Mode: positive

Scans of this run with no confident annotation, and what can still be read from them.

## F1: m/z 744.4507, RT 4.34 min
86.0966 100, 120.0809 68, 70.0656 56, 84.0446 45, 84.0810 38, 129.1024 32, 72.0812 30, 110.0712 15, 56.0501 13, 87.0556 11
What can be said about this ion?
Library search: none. No confident formula. Low-mass fragments fit 129.1024 C6H13N2O+, 120.0809 C8H10N+, 110.0712 C5H8N3+, 87.0556 C3H7N2O+, 86.0966 C5H12N+, 84.0810 C5H10N+, 84.0446 C4H6NO+, 72.0812 C4H10N+, 70.0656 C4H8N+, 56.0501 C3H6N+.

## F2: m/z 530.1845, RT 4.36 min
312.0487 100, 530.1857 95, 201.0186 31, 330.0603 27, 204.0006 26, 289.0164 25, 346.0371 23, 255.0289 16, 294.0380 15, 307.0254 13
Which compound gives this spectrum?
Ion formula probably C21H33NNaO13+. Another ion of the same compound would help confirm this.

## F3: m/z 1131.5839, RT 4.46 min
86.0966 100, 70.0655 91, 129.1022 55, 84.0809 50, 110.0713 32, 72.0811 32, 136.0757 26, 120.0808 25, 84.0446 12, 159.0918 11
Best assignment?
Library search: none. No confident formula. Low-mass fragments fit 159.0918 C10H11N2+, 136.0757 C8H10NO+, 129.1022 C6H13N2O+, 120.0808 C8H10N+, 110.0713 C5H8N3+, 86.0966 C5H12N+, 84.0809 C5H10N+, 84.0446 C4H6NO+, 72.0811 C4H10N+, 70.0655 C4H8N+.

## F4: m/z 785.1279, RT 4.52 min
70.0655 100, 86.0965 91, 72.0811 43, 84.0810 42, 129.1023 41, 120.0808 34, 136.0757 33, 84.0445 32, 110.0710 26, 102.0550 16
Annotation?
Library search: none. No confident formula. Low-mass fragments fit 136.0757 C8H10NO+, 129.1023 C6H13N2O+, 120.0808 C8H10N+, 110.0710 C5H8N3+, 102.0550 C4H8NO2+, 86.0965 C5H12N+, 84.0810 C5H10N+, 84.0445 C4H6NO+, 72.0811 C4H10N+, 70.0655 C4H8N+.

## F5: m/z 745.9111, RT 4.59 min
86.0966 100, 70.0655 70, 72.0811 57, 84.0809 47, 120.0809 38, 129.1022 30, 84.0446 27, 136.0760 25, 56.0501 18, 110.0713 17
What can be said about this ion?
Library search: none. No confident formula. Low-mass fragments fit 136.0760 C8H10NO+, 129.1022 C6H13N2O+, 120.0809 C8H10N+, 110.0713 C5H8N3+, 86.0966 C5H12N+, 84.0809 C5H10N+, 84.0446 C4H6NO+, 72.0811 C4H10N+, 70.0655 C4H8N+, 56.0501 C3H6N+.

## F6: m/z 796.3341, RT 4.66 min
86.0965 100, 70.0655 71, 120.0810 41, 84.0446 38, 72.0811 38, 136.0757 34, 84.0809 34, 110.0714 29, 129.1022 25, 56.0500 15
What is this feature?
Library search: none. No confident formula. Low-mass fragments fit 136.0757 C8H10NO+, 129.1022 C6H13N2O+, 120.0810 C8H10N+, 110.0714 C5H8N3+, 86.0965 C5H12N+, 84.0809 C5H10N+, 84.0446 C4H6NO+, 72.0811 C4H10N+, 70.0655 C4H8N+, 56.0500 C3H6N+.

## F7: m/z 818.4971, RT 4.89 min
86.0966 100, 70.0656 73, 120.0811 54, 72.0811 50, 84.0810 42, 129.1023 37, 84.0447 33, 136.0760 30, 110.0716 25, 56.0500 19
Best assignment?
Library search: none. No confident formula. Low-mass fragments fit 136.0760 C8H10NO+, 129.1023 C6H13N2O+, 120.0811 C8H10N+, 86.0966 C5H12N+, 84.0810 C5H10N+, 84.0447 C4H6NO+, 72.0811 C4H10N+, 70.0656 C4H8N+, 56.0500 C3H6N+.

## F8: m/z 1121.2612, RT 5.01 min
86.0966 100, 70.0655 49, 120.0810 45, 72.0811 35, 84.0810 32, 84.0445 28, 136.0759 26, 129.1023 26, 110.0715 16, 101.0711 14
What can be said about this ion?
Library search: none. No confident formula. Low-mass fragments fit 136.0759 C8H10NO+, 129.1023 C6H13N2O+, 120.0810 C8H10N+, 110.0715 C5H8N3+, 101.0711 C4H9N2O+, 86.0966 C5H12N+, 84.0810 C5H10N+, 84.0445 C4H6NO+, 72.0811 C4H10N+, 70.0655 C4H8N+.

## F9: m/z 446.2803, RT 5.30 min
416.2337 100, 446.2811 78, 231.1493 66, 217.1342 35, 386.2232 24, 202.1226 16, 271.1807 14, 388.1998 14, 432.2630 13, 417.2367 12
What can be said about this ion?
Ion formula probably C28H36N3O2+.
Peak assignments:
446.2811 C28H36N3O2+ (precursor)
432.2630 C27H34N3O2+ loss of CH2
416.2337 C26H30N3O2+ loss of C2H6
386.2232 C25H28N3O+ loss of C3H8O
271.1807 C17H23N2O+
231.1493 C14H19N2O+
217.1342 C13H17N2O+
202.1226 C13H16NO+

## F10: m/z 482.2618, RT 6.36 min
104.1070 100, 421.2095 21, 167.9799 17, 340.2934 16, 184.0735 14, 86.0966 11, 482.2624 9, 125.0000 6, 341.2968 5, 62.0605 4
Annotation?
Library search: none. No confident formula. Low-mass fragments fit 104.1070 C5H14NO+, 86.0966 C5H12N+.

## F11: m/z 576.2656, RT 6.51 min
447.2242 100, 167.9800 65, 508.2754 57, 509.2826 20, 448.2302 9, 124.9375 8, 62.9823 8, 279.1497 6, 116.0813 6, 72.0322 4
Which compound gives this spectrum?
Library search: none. No confident formula. Losses from the precursor: C5H7NO3 to 447.2242. Low-mass fragments fit 116.0813 C4H10N3O+.

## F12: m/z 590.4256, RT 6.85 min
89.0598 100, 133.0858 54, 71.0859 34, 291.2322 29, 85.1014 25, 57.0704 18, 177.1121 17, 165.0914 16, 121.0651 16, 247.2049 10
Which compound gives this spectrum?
[M+NH4]+ of C31H56O9; a weak lead is CCCCCCCCCc1ccc(OCCOCCOCCOCCOCCOCCOCCOCCO)cc1 or something close to it. Class: Phenol ethers.
Structure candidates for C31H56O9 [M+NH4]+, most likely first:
CCCCCCCCCc1ccc(OCCOCCOCCOCCOCCOCCOCCOCCO)cc1 (0.36)
CCCCCCC(C)(C)c1ccc(OCCOCCOCCOCCOCCOCCOCCOCCO)cc1 (0.07)
CCC(C)CCC(CC)c1ccc(OCCOCCOCCOCCOCCOCCOCCOCCO)cc1 (0.03)
other (0.54)
Peak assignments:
291.2322 C19H31O2+
247.2049 C17H27O+
165.0914 C10H13O2+
121.0651 C8H9O+
85.1014 C6H13+
71.0859 C5H11+
57.0704 C4H9+

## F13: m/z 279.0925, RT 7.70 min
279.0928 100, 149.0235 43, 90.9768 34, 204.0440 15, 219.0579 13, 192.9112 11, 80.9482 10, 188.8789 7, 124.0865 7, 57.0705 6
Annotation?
Ion formula C18H16OP+; adduct and structure open. This scan alone may not settle the call. Some main peaks are unassigned, so the spectrum may be mixed.

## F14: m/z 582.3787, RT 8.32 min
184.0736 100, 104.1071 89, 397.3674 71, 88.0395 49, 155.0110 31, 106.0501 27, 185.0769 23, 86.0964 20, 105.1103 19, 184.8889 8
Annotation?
Tentatively the lipid LPS 22:0 (C28H56NO9P, [M+H]+).
Peak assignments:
397.3674 C25H49O3+
184.0736 C5H15NO4P+
155.0110 C3H8O5P+
106.0501 C3H8NO3+
104.1071 C5H14NO+
88.0395 C3H6NO2+
86.0964 C5H12N+

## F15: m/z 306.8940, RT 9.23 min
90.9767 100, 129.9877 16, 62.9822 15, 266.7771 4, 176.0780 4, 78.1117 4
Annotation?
Likely inorganic or metal-containing ion.
